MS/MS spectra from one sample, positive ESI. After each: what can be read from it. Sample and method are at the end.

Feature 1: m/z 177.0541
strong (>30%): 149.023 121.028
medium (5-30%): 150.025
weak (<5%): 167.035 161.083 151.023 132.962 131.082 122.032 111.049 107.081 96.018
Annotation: Tentatively Monoethyl phthalate, CCOC(=O)c1ccccc1C(=O)O (C10H10O4, [M+H-H2O]+). Retention time: 296 s.
Peak formulas, by exact mass: 121.028 C7H5O2+ loss of C3H4O | 149.023 C8H5O3+ loss of C2H4
Possible structures for C10H10O4 [M+H-H2O]+ (probability): Monoethyl phthalate, CCOC(=O)c1ccccc1C(=O)O, p=60% | not listed, p=40%

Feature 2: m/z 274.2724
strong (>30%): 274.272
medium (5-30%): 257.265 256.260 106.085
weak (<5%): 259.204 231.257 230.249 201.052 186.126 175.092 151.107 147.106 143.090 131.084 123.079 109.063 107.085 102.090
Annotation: Ion formula probably C16H36NO2+. Retention time: 291 s.
Peak formulas, by exact mass: 102.090 C5H12NO+ | 106.085 C4H12NO2+ | 107.085 C8H11+ | 230.249 C14H32NO+ loss of C2H4O | 256.260 C16H34NO+ loss of H2O | 274.272 C16H36NO2+ precursor

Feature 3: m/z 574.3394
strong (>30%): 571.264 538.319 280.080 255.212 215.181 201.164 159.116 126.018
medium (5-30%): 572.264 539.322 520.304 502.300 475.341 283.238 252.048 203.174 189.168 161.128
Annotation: [M+H]+ of C29H51NO8S; probably CC(CCC(O)C(C)C(=O)NCCS(=O)(=O)O)C1CCC2C3C(O)CC4CC(O)CCC4(C)C3CC(O)C12C or a near isomer. A better scan would help confirm this. Retention time: 292 s.
Peak formulas, by exact mass: 126.018 C5H4NO3+ | 159.116 C12H15+ | 189.168 C11H25S+ | 502.300 C29H44NO4S+ loss of H8O4 | 520.304 C29H46NO5S+ loss of 3 H2O | 538.319 C29H48NO6S+ loss of 2 H2O
Possible structures for C29H51NO8S [M+H]+ (probability): CC(CCC(O)C(C)C(=O)NCCS(=O)(=O)O)C1CCC2C3C(O)CC4CC(O)CCC4(C)C3CC(O)C12C, p=24% | not listed, p=76%

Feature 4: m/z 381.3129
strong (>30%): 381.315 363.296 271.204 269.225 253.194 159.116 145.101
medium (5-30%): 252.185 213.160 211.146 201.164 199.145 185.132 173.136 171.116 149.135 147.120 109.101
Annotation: Ion formula probably C27H41O+. Retention time: 300 s.
Peak formulas, by exact mass: 109.101 C8H13+ | 145.101 C11H13+ | 159.116 C12H15+ | 171.116 C13H15+ | 185.132 C14H17+ | 201.164 C15H21+ | 211.146 C16H19+ | 253.194 C19H25+ | 269.225 C20H29+ | 271.204 C19H27O+ | 381.315 C27H41O+ precursor
Possible structures for C27H40O [M+H]+ (probability): C=C(C)CC=CC(C)C1CCC2C3=CC=C4CC(O)CCC4(C)C3CCC21C, p=11% | CC(C=CC1CC1C)C1CCC2C3=CC=C4CC(O)CCC4(C)C3CCC21C, p=6% | CC(C)=CC=CC(C)C1CCC2C3=CC=C4CCCC(O)C4(C)C3CCC21C, p=3% | not listed, p=80%

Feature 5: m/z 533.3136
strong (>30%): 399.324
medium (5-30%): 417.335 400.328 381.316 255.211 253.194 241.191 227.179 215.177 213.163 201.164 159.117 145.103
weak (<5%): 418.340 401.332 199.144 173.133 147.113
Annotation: Tentatively CC(CCCC(CO)CO)C1CCC2C3C(O)CC4CC(OS(=O)(=O)O)CCC4(C)C3CC(O)C12C or a related isomer (C27H48O8S, [M+H]+). Retention time: 289 s.
Peak formulas, by exact mass: 145.103 C8H17S+ | 159.117 C12H15+ | 201.164 C15H21+ | 213.163 C16H21+ | 215.177 C16H23+ | 227.179 C17H23+ | 253.194 C19H25+ | 381.316 C24H45OS+ | 399.324 C24H47O2S+ | 417.335 C24H49O3S+
Possible structures for C27H48O8S [M+H]+ (probability): 5b-Cyprinol sulfate, CC(CCCC(CO)COS(=O)(=O)O)C1CCC2C3C(O)CC4CC(O)CCC4(C)C3CC(O)C12C, p=25% | CC(CCCC(CO)CO)C1CCC2C3C(O)CC4CC(OS(=O)(=O)O)CCC4(C)C3CC(O)C12C, p=9% | CC(CO)C(CCC(C)C1CCC2C3C(O)CC4CC(O)CCC4(C)C3CC(O)C12C)OS(=O)(=O)O (in silico), p=3% | not listed, p=63%

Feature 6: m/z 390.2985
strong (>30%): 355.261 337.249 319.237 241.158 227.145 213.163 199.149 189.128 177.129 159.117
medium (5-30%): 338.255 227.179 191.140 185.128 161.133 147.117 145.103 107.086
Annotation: Tentatively CC(CCC(N)=O)C1CCC2C3C(=O)CC4CC(O)CCC4(C)C3CCC12C (C24H39NO3, [M+H]+). Retention time: 290 s.
Peak formulas, by exact mass: 107.086 C8H11+ | 147.117 C11H15+ | 159.117 C12H15+ | 161.133 C12H17+ | 177.129 C12H17O+ | 189.128 C13H17O+ | 199.149 C15H19+ | 213.163 C16H21+ | 227.179 C17H23+ | 337.249 C24H33O+ loss of 2 H2O + NH3 | 355.261 C24H35O2+ loss of H2O + NH3
Possible structures for C24H39NO3 [M+H]+ (probability): CC(CCC(N)=O)C1CCC2C3C(=O)CC4CC(O)CCC4(C)C3CCC12C, p=54% | not listed, p=46%

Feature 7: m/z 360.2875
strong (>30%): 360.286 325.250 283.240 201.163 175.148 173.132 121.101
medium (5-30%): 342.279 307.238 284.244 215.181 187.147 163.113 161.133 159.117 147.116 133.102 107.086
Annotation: Tentatively CC(CC(N)=O)C1CCC2C3C(O)CC4CC(O)CCC4(C)C3CCC12C (C23H39NO3, [M+H-H2O]+). Retention time: 282 s.
Peak formulas, by exact mass: 107.086 C8H11+ | 121.101 C9H13+ | 133.102 C10H13+ | 147.116 C11H15+ | 159.117 C12H15+ | 161.133 C12H17+ | 163.113 C11H15O+ | 173.132 C13H17+ | 175.148 C13H19+ | 187.147 C14H19+ | 201.163 C15H21+ | 215.181 C16H23+ | 283.240 C21H31+ loss of C2H7NO2 | 307.238 C23H31+ loss of 2 H2O + NH3 | 325.250 C23H33O+ loss of H2O + NH3 | 342.279 C23H36NO+ loss of H2O | 360.286 C23H38NO2+ precursor
Possible structures for C23H39NO3 [M+H-H2O]+ (probability): CC(CC(N)=O)C1CCC2C3C(O)CC4CC(O)CCC4(C)C3CCC12C, p=63% | CC(CC(N)=O)C1CCC2C3CCC4CC(O)CCC4(C)C3CC(O)C12C, p=7% | not listed, p=30%

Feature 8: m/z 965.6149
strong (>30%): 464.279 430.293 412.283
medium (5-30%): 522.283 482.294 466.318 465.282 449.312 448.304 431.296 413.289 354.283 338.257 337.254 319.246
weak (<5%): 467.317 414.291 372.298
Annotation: Ion formula probably C54H93O10S2+. Another ion of the same compound would help confirm this. Retention time: 275 s.

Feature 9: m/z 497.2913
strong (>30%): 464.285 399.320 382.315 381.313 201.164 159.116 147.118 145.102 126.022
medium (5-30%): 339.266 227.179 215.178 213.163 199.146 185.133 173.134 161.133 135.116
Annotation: Ion formula C27H45O6S+; adduct and structure open. Retention time: 299 s.
Peak formulas, by exact mass: 135.116 C10H15+ | 145.102 C11H13+ | 147.118 C11H15+ | 159.116 C12H15+ | 161.133 C12H17+ | 185.133 C14H17+ | 199.146 C15H19+ | 213.163 C16H21+ | 215.178 C16H23+ | 227.179 C17H23+ | 339.266 C24H35O+ | 399.320 C27H43O2+ loss of H2O4S

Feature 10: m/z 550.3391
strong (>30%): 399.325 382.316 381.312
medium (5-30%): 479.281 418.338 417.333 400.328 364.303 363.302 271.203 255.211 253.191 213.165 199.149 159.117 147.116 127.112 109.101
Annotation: Ion formula C27H52NO8S+; adduct and structure open. Retention time: 298 s.

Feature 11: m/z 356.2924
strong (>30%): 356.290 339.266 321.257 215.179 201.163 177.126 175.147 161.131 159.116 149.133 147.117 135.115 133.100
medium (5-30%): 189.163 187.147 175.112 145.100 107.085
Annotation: Likely formula C24H41NO3 ([M+H-2H2O]+, ion C24H38NO+). Retention time: 305 s.
Peak formulas, by exact mass: 107.085 C8H11+ | 133.100 C10H13+ | 135.115 C10H15+ | 145.100 C11H13+ | 147.117 C11H15+ | 149.133 C11H17+ | 159.116 C12H15+ | 161.131 C12H17+ | 175.112 C12H15O+ | 175.147 C13H19+ | 177.126 C12H17O+ | 187.147 C14H19+ | 189.163 C14H21+ | 201.163 C15H21+ | 215.179 C16H23+ | 321.257 C24H33+ loss of H2O + NH3 | 339.266 C24H35O+ loss of NH3 | 356.290 C24H38NO+ precursor
Possible structures (probability): CC(CCC(N)=O)C1CCC2C3C(O)CC4CC(O)CCC4(C)C3CCC12C as [M+H-2H2O]+, p=16% | CC(CCC(N)=O)C1CCC2C3CC(O)C4CC(O)CCC4(C)C3CCC12C as [M+H-2H2O]+ (in silico), p=11% | CC(CCC(N)=O)C1CCC2C3=CCC4CC(O)CCC4(C)C3CCC21C as [M+H-H2O]+, p=10% | not listed, p=63%

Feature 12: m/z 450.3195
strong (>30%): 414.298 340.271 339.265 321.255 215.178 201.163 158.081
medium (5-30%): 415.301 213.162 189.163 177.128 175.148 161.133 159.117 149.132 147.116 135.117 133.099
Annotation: Likely Glycoursodeoxycholic acid, CC(CCC(=O)NCC(=O)O)C1CCC2C3C(O)CC4CC(O)CCC4(C)C3CCC12C (C26H43NO5, [M+H]+). Retention time: 303 s.
Peak formulas, by exact mass: 133.099 C10H13+ | 135.117 C10H15+ | 147.116 C11H15+ | 149.132 C11H17+ | 158.081 C7H12NO3+ | 159.117 C12H15+ | 161.133 C12H17+ | 175.148 C13H19+ | 177.128 C12H17O+ | 189.163 C14H21+ | 201.163 C15H21+ | 213.162 C16H21+ | 215.178 C16H23+ | 321.255 C24H33+ | 339.265 C24H35O+ | 414.298 C26H40NO3+ loss of 2 H2O
Possible structures for C26H43NO5 [M+H]+ (probability): Glycoursodeoxycholic acid, CC(CCC(=O)NCC(=O)O)C1CCC2C3C(O)CC4CC(O)CCC4(C)C3CCC12C, p=84% | glycodeoxycholic acid, CC(CCC(=O)NCC(=O)O)C1CCC2C3CCC4CC(O)CCC4(C)C3CC(O)C12C, p=3% | not listed, p=13%

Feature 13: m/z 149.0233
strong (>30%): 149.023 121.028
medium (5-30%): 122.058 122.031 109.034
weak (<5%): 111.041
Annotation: Ion formula C8H5O3+; adduct and structure open. A better scan would help confirm this. Retention time: 295 s.
Peak formulas, by exact mass: 121.028 C7H5O2+ loss of CO | 149.023 C8H5O3+ precursor

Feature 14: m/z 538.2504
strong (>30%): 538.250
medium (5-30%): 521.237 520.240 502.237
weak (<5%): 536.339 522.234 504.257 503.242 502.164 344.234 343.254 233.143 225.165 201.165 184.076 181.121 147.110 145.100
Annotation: Mass differences fit H2O to 520.240. No formula scored well. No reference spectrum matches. Retention time: 276 s.

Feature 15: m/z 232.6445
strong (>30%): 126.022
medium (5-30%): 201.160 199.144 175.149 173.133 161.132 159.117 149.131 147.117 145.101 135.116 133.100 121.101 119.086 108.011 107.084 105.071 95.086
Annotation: No formula scored well. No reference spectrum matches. Retention time: 263 s.

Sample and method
Source given for the study: animalia
Acquired on: maXis
Preparation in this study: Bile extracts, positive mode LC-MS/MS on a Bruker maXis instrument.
Material: bile
Method: positive mode LC-MS/MS, maXis
Data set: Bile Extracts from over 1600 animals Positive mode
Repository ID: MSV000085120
